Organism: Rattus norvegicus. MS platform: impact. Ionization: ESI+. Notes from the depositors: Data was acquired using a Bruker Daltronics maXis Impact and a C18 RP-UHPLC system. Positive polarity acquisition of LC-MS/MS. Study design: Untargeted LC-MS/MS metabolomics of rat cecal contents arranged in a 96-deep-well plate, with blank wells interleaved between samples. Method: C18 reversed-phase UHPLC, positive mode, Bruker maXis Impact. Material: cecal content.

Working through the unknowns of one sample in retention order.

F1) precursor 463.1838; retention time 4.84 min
> 50 % at m/z 193.0854 [C11H13O3+],463.1854 [precursor].
10–50 % at m/z 194.0880.
≤ 10 % at m/z 105.0701 [C8H9+],120.0811 [C8H10N+],133.0641 [C9H9O+],149.0584 [C9H9O2+],165.0909 [C10H13O2+],209.0805 [C11H13O4+],461.2955.
Result: [M+Na]+ of C24H28N2O6; best candidate, uncertain: Diferuloyl putrescine, COc1cc(C=CC(=O)NCCCCNC(=O)C=Cc2ccc(O)c(OC)c2)ccc1O. Class: Cinnamic acids and derivatives. This ion alone may not settle the call.

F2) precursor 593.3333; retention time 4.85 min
> 50 % at m/z 343.1651 [C19H23N2O4+],344.1720.
10–50 % at m/z 345.1777,468.2493,469.2554 [C28H37O6+],470.2643,593.3341 [precursor].
≤ 10 % at m/z 346.1808,471.2684,591.3180.
Result: C33H45N4O6+; most likely C33H44N4O6 as [M+H]+. No structure assigned. Class: Tetrapyrroles and derivatives.
Candidates for C33H44N4O6 [M+H]+, with the chance of each: CCC1=C(C)C(=O)NC1CC1=NC(=Cc2[nH]c(CC3NC(=O)C(CC)C3C)c(C)c2CCC(=O)O)C(CCC(=O)O)=C1C (in silico): 12%; CCC=C(C)C(Cc1[nH]c(C=C2N=C(CC3NC(=O)C(C)=C3CC)C(C)=C2CCC(=O)O)c(CCC(=O)O)c1C)NC=O: 4%; not listed: 84%

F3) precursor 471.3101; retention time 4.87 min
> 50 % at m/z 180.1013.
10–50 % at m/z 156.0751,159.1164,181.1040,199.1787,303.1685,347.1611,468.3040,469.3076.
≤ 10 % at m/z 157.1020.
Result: Low-mass fragments fit 159.1164 C12H15+.

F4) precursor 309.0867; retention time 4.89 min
> 50 % at m/z 263.0809 [C16H11N2O2+].
10–50 % at m/z 206.0822 [C14H10N2+•],264.0843,281.0921 [C16H13N2O3+].
≤ 10 % at m/z 105.0690,180.0809 [C13H10N+],205.0749 [C14H9N2+],207.0902 [C14H11N2+],235.0836,309.0861 [precursor].
Result: Likely Flazin, O=C(O)c1cc2c([nH]c3ccccc32)c(-c2ccc(CO)o2)n1 (C17H12N2O4, [M+H]+). Class: Harmala alkaloids.
Candidates for C17H12N2O4 [M+H]+, with the chance of each: Flazin, O=C(O)c1cc2c([nH]c3ccccc32)c(-c2ccc(CO)o2)n1: 81%; not listed: 19%

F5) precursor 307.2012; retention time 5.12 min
> 50 % at m/z 122.0957 [C8H12N+],182.1169 [C10H16NO2+].
10–50 % at m/z 164.1060 [C10H14NO+],247.1798 [C15H23N2O+].
≤ 10 % at m/z 83.0861 [C6H11+],108.0812 [C7H10N+],123.0985,126.0899 [C7H12NO+],180.1002 [C10H14NO2+],183.1202.
Result: Ion formula probably C17H27N2O3+.

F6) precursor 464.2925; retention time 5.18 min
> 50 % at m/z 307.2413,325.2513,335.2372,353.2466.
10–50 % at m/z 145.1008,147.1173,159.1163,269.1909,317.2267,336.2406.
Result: Low-mass fragments fit 159.1163 C12H15+, 147.1173 C11H15+, 145.1008 C11H13+.

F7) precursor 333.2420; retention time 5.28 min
> 50 % at m/z 107.0844 [C8H11+],145.1011 [C11H13+],147.1153 [C11H15+],149.1318 [C11H17+],161.1316 [C12H17+],333.2419 [precursor].
10–50 % at m/z 133.1002 [C10H13+],135.1163 [C10H15+],159.1147,331.0810.
Result: Tentatively Alfaxalone, CC(=O)C1CCC2C3CCC4CC(O)CCC4(C)C3C(=O)CC12C or a related isomer (C21H32O3, [M+H]+). Class: Steroids and steroid derivatives.
Candidates for C21H32O3 [M+H]+, with the chance of each: Alfaxalone, CC(=O)C1CCC2C3CCC4CC(O)CCC4(C)C3C(=O)CC12C: 45%; CC(=O)C1CCC2C3CCC4CC(O)CCC4(C)C3C3OC3C12C: 6%; not listed: 49%

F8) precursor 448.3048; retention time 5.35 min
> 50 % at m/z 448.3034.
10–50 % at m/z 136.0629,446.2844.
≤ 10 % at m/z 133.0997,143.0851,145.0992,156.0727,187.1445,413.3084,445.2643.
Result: Ion formula probably C26H42NO5+. A better scan would help confirm this.

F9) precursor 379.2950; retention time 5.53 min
> 50 % at m/z 344.2581 [C22H34NO2+],361.2845 [C22H37N2O2+].
10–50 % at m/z 147.0798 [C10H11O+],163.0743 [C10H11O2+],175.0734 [C11H11O2+],245.1897 [C17H25O+],255.1727,273.1840,290.2103 [C18H28NO2+],345.2600.
Result: C22H39N2O3+; most likely C22H38N2O3 as [M+H]+. No structure assigned.

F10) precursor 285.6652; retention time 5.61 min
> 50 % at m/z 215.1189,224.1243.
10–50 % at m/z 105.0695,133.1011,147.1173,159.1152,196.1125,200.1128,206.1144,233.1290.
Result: No annotation.

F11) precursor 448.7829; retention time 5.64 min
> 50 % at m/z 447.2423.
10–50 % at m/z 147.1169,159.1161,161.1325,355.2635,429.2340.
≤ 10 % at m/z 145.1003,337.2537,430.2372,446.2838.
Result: Low-mass fragments fit 161.1325 C12H17+, 159.1161 C12H15+, 147.1169 C11H15+, 145.1003 C11H13+.

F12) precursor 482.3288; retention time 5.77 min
> 50 % at m/z 75.0263 [C3H7S+],335.2364 [C24H31O+].
10–50 % at m/z 159.1148,227.1423 [C16H19O+],317.2260 [C24H29+],337.2518 [C24H33O+],353.2483,428.2974 [C27H42NOS+],434.3269,444.2933.
Result: C27H48NO4S+; most likely C27H47NO4S as [M+H]+. No structure assigned. Class: Steroids and steroid derivatives. A better scan would help confirm this.
Candidates for C27H47NO4S [M+H]+, with the chance of each: CSCCNC(=O)CCC(C)C1CCC2C3C(O)C(O)C4CC(O)CCC4(C)C3CCC12C: 43%; CSCCNC(=O)CCC(C)C1CCC2C3C(O)CC4CC(O)CCC4(C)C3CC(O)C12C: 5%; not listed: 52%

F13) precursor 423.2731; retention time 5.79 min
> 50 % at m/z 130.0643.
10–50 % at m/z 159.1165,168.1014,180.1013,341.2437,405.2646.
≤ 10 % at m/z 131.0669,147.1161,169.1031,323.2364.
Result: Ion formula C24H39O6+; adduct and structure open. A better scan would help confirm this. Some main peaks are unassigned, so the spectrum may be mixed.

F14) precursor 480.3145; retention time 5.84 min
> 50 % at m/z 75.0262 [C3H7S+],269.1895 [C19H25O+],307.2420 [C20H35S+],325.2518 [C23H33O+],335.2372,337.2522,353.2477,480.3125 [precursor].
10–50 % at m/z 159.1161 [C12H15+],434.3270 [C26H44NO4+].
Result: [M+H]+ of C27H45NO4S; best candidate, uncertain: CSCCNC(=O)CCC(C)C1CCC2C3C(=O)CC4CC(O)CCC4(C)C3CC(O)C12C. A better scan would help confirm this.
Candidates for C27H45NO4S [M+H]+, with the chance of each: CSCCNC(=O)CCC(C)C1CCC2C3C(=O)CC4CC(O)CCC4(C)C3CC(O)C12C: 65%; not listed: 35%

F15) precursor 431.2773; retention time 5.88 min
> 50 % at m/z 431.2758 [precursor].
10–50 % at m/z 355.2640 [C24H35O2+].
≤ 10 % at m/z 109.1021,123.1131,133.1006 [C10H13+],145.1000 [C11H13+],159.1145,255.2095 [C19H27+],356.2650,429.2584.
Result: Ion formula probably C24H40NaO5+.

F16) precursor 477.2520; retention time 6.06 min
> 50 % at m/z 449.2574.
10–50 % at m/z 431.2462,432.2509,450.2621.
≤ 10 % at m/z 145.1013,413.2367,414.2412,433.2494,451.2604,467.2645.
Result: Precursor loses CO to 449.2574, CH2O2 to 431.2462.

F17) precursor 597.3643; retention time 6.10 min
> 50 % at m/z 180.1011 [C10H14NO2+].
10–50 % at m/z 162.0539 [C9H8NO2+],181.1049,190.0492 [C10H8NO3+],208.0602 [C10H10NO4+].
≤ 10 % at m/z 146.0610,303.1684 [C17H23N2O3+],305.1847 [C17H25N2O3+],355.2613,357.2769 [C24H37O2+].
Result: [M+H]+ of C33H48N4O6; best candidate, uncertain: Stercobilinogen, CCC1C(=O)NC(Cc2[nH]c(Cc3[nH]c(CC4NC(=O)C(C)C4CC)c(C)c3CCC(=O)O)c(CCC(=O)O)c2C)C1C. Class: Tetrapyrroles and derivatives. A better scan would help confirm this.
Candidates for C33H48N4O6 [M+H]+, with the chance of each: Stercobilinogen, CCC1C(=O)NC(Cc2[nH]c(Cc3[nH]c(CC4NC(=O)C(C)C4CC)c(C)c3CCC(=O)O)c(CCC(=O)O)c2C)C1C: 65%; not listed: 35%

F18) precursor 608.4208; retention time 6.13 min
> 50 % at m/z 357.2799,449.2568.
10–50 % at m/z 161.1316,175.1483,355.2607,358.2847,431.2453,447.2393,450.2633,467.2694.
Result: Low-mass fragments fit 161.1316 C12H17+.

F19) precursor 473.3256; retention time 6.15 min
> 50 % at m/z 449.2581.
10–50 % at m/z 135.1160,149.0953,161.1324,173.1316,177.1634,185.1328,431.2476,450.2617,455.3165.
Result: Ion formula probably C29H45O5+. Some main peaks are unassigned, so the spectrum may be mixed.

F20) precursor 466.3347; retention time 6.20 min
> 50 % at m/z 75.0270 [C3H7S+],339.2674 [C24H35O+],418.3315 [C26H44NO3+],430.3136 [C27H44NOS+].
10–50 % at m/z 147.1154 [C11H15+],159.1165 [C12H15+],161.1314 [C12H17+],175.1479 [C13H19+],201.1626 [C15H21+],321.2579.
Result: Tentatively CSCCNC(=O)CCC(C)C1CCC2C3C(O)CC4CC(O)CCC4(C)C3CCC12C or a related isomer (C27H47NO3S, [M+H]+). Class: Steroids and steroid derivatives.
Candidates for C27H47NO3S [M+H]+, with the chance of each: CSCCNC(=O)CCC(C)C1CCC2C3C(O)CC4CC(O)CCC4(C)C3CCC12C: 30%; CSCCNC(=O)CCC(C)C1CCC2C3CC(O)C4CC(O)CCC4(C)C3CCC12C (in silico): 10%; not listed: 60%

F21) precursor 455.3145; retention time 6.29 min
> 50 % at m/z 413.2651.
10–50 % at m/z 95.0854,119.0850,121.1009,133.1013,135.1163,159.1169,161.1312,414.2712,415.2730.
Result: Precursor loses C3H6 to 413.2651. Low-mass fragments fit 159.1169 C12H15+, 135.1163 C10H15+, 133.1013 C10H13+, 121.1009 C9H13+, 119.0850 C9H11+, 95.0854 C7H11+.

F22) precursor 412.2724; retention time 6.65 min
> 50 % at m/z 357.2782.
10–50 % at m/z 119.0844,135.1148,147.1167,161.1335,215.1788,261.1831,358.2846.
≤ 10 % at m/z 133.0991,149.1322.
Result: Low-mass fragments fit 149.1322 C11H17+, 147.1167 C11H15+.

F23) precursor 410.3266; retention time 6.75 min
> 50 % at m/z 357.2787 [C24H37O2+].
10–50 % at m/z 95.0858 [C7H11+],133.1004 [C10H13+],135.1176,147.1181,161.1315 [C12H17+],175.1478 [C13H19+],215.1803,247.1666,358.2826.
Result: Tentatively ChenoDeoxyCholic acid, CC(CCC(=O)O)C1CCC2C3C(O)CC4CC(O)CCC4(C)C3CCC12C or a related isomer (C24H40O4, [M+NH4]+). A better scan would help confirm this.
Candidates for C24H40O4 [M+NH4]+, with the chance of each: ChenoDeoxyCholic acid, CC(CCC(=O)O)C1CCC2C3C(O)CC4CC(O)CCC4(C)C3CCC12C: 8%; Deoxycholic acid, CC(CCC(=O)O)C1CCC2C3CCC4CC(O)CCC4(C)C3CC(O)C12C: 7%; Hyodeoxycholic acid, CC(CCC(=O)O)C1CCC2C3CC(O)C4CC(O)CCC4(C)C3CCC12C: 6%; not listed: 79%

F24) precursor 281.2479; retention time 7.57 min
> 50 % at m/z 281.2477 [precursor].
10–50 % at m/z 225.1852 [C14H25O2+].
≤ 10 % at m/z 81.0713,95.0853 [C7H11+],121.0275,149.0222.
Result: C18H33O2+; most likely C18H32O2 as [M+H]+. No structure assigned.
Candidates for C18H32O2 [M+H]+, with the chance of each: tert-butyl tetradec-2-ynoate, CCCCCCCCCCCC#CC(=O)OC(C)(C)C: 11%; 7Z,11E-Hexadecadienyl acetate, CCCCC=CCCC=CCCCCCCOC(C)=O: 4%; not listed: 85%

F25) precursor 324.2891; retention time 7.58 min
> 50 % at m/z 264.2688 [C18H34N+].
10–50 % at m/z 252.2676 [C17H34N+],265.2701.
≤ 10 % at m/z 96.0812 [C6H10N+],135.1167,253.2732,282.2712.
Result: Probably Cer 20:1;O2, C20H39NO3, as [M+H-H2O]+.

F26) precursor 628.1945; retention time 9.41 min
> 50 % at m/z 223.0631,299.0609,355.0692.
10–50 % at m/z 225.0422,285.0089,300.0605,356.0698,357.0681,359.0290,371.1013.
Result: Reads as siloxane background ion.

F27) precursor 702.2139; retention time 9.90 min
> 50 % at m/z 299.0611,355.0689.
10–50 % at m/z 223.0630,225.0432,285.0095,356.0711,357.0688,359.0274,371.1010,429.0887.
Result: Reads as siloxane background ion.

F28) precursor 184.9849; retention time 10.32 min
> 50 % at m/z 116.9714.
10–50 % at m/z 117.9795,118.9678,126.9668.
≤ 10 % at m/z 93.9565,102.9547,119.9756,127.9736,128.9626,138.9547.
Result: Reads as inorganic or metal-containing ion.

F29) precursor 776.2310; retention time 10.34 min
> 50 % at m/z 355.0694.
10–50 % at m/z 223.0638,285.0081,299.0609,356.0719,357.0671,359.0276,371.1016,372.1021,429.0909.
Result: Reads as siloxane background ion.

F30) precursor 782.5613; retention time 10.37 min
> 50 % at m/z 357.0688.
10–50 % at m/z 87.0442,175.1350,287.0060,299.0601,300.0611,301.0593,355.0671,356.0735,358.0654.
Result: Low-mass fragments fit 87.0442 C4H7O2+.
